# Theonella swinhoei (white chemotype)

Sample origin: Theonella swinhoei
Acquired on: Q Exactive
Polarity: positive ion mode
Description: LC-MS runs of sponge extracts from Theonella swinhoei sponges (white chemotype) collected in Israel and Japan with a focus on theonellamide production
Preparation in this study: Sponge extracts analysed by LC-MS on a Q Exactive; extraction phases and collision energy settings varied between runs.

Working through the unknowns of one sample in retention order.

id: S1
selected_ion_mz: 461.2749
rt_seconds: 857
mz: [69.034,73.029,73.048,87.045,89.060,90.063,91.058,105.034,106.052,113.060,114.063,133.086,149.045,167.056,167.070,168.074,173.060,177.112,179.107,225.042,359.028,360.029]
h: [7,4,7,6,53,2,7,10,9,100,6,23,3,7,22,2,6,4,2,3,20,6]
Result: Low-mass fragments fit 113.060 C6H9O2+, 89.060 C4H9O2+, 87.045 C4H7O2+, 69.034 C4H5O+. Formula: undetermined. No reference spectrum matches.

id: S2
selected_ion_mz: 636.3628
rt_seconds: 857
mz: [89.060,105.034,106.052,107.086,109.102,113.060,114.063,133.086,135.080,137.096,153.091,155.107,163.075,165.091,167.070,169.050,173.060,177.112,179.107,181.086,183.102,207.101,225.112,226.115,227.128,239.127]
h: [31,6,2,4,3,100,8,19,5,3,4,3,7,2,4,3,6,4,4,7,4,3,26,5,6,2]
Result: Low-mass fragments fit 113.060 C6H9O2+, 89.060 C4H9O2+. Formula: undetermined. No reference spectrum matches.

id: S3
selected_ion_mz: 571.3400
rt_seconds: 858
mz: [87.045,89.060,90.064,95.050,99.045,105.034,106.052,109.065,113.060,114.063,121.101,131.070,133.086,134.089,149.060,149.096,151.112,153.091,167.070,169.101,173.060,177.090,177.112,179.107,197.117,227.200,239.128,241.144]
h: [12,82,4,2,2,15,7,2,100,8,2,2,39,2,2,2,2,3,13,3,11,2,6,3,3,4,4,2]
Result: Low-mass fragments fit 113.060 C6H9O2+, 89.060 C4H9O2+, 87.045 C4H7O2+. Formula: undetermined. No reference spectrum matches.

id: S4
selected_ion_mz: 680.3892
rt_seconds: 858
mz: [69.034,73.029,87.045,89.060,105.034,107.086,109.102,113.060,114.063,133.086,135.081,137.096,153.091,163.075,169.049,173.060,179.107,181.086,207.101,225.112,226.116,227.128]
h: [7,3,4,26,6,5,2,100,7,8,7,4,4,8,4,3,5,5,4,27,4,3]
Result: Low-mass fragments fit 113.060 C6H9O2+, 89.060 C4H9O2+, 69.034 C4H5O+. Formula: undetermined. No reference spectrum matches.

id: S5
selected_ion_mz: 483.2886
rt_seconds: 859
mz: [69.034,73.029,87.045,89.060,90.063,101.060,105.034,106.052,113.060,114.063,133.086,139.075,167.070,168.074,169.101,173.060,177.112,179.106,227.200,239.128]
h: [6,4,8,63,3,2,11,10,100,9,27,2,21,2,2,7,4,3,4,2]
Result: Low-mass fragments fit 113.060 C6H9O2+, 89.060 C4H9O2+, 87.045 C4H7O2+, 69.034 C4H5O+. Formula: undetermined. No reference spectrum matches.

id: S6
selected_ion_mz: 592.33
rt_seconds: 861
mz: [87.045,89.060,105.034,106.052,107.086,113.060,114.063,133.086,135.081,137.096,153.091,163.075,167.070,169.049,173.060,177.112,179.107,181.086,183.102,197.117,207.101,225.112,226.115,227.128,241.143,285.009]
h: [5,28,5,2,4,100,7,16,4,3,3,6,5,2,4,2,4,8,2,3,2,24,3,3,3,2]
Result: Low-mass fragments fit 113.060 C6H9O2+, 89.060 C4H9O2+. Formula: undetermined. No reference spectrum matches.

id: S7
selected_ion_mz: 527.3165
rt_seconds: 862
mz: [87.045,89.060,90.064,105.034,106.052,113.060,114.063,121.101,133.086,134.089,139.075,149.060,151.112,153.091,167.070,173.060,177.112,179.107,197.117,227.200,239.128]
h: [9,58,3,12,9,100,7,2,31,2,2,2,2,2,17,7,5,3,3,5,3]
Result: Low-mass fragments fit 113.060 C6H9O2+, 89.060 C4H9O2+, 87.045 C4H7O2+. Formula: undetermined. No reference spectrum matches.

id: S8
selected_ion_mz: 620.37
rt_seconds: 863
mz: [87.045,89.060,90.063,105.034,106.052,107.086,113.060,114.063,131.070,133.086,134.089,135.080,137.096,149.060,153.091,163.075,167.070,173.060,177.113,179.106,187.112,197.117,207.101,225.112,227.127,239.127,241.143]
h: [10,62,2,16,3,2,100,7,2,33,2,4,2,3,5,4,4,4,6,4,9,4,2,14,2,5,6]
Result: Low-mass fragments fit 113.060 C6H9O2+, 89.060 C4H9O2+, 87.045 C4H7O2+. Formula: undetermined. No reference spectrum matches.

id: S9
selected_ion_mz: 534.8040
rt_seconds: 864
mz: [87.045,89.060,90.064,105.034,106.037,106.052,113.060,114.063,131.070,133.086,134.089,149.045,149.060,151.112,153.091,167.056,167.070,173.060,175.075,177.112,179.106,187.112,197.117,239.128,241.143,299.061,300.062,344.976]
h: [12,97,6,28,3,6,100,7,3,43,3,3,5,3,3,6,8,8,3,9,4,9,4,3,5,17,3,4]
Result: Low-mass fragments fit 113.060 C6H9O2+, 89.060 C4H9O2+, 87.045 C4H7O2+. Formula: undetermined. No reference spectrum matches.

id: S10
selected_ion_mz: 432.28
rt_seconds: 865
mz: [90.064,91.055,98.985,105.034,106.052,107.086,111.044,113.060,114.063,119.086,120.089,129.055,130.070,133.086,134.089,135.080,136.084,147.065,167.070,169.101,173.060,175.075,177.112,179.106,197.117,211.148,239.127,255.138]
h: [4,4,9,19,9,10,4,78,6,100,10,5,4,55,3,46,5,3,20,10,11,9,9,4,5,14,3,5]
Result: Low-mass fragments fit 119.086 C9H11+, 113.060 C6H9O2+, 107.086 C8H11+. Formula: undetermined. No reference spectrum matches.

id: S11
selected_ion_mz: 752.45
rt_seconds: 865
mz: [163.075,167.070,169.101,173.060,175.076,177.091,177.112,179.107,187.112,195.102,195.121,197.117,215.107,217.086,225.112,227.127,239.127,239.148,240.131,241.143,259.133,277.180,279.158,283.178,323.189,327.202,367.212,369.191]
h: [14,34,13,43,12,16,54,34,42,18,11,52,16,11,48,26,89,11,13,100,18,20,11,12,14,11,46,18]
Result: Low-mass fragments fit 169.101 C13H13+. Formula: undetermined. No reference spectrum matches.

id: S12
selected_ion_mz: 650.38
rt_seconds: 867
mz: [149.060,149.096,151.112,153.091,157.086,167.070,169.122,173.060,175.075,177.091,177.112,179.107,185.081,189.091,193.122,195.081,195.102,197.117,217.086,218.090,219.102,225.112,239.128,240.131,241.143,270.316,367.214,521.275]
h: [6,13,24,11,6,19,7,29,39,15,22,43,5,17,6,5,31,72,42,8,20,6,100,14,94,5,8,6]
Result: Formula: undetermined. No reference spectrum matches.

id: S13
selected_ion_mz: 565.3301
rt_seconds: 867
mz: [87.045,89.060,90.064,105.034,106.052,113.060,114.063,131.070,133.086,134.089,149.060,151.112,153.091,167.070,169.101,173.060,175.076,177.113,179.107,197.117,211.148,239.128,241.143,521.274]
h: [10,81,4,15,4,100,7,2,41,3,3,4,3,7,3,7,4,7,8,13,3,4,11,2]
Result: Low-mass fragments fit 113.060 C6H9O2+, 89.060 C4H9O2+, 87.045 C4H7O2+. Formula: undetermined. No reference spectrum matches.

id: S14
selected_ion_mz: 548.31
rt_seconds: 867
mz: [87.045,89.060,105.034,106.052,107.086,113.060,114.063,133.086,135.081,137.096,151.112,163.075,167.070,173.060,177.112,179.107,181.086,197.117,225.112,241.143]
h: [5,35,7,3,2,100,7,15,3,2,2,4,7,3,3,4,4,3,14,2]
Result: Low-mass fragments fit 113.060 C6H9O2+, 89.060 C4H9O2+. Formula: undetermined. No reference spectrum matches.

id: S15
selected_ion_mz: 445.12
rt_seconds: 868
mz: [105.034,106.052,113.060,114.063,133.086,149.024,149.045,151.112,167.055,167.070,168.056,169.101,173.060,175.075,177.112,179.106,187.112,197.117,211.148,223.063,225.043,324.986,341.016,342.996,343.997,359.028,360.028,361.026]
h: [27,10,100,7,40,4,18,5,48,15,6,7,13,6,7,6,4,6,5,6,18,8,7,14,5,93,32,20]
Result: Reads as siloxane background ion.

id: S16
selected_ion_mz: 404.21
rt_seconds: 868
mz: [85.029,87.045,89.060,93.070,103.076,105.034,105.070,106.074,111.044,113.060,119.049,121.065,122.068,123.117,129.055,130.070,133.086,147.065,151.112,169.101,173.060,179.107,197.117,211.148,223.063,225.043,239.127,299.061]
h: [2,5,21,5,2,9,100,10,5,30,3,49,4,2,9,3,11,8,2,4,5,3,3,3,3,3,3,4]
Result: Low-mass fragments fit 113.060 C6H9O2+, 105.070 C8H9+, 93.070 C7H9+, 89.060 C4H9O2+. Formula: undetermined. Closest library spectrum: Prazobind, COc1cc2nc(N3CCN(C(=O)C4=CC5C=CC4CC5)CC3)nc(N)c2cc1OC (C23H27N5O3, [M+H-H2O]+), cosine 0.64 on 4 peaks; too weak to name it.

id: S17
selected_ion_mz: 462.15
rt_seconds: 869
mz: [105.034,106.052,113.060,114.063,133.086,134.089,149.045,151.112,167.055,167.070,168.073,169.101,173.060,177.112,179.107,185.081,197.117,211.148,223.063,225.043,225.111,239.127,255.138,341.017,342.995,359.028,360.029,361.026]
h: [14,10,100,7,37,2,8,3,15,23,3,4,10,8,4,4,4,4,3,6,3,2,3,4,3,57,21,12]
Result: Reads as siloxane background ion.

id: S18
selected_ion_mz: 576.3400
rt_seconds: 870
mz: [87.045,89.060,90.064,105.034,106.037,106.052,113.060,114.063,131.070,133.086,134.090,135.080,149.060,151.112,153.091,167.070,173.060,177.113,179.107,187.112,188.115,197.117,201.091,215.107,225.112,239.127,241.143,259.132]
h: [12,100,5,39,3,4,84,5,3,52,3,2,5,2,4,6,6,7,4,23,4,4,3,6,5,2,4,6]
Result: Low-mass fragments fit 113.060 C6H9O2+, 89.060 C4H9O2+, 87.045 C4H7O2+. Formula: undetermined. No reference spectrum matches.

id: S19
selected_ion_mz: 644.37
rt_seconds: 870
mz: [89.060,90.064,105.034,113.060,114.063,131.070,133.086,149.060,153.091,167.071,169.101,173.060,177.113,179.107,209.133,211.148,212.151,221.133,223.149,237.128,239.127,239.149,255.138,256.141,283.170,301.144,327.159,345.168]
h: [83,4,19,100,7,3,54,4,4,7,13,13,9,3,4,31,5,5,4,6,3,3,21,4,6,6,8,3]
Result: Low-mass fragments fit 113.060 C6H9O2+, 89.060 C4H9O2+. Formula: undetermined. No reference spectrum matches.
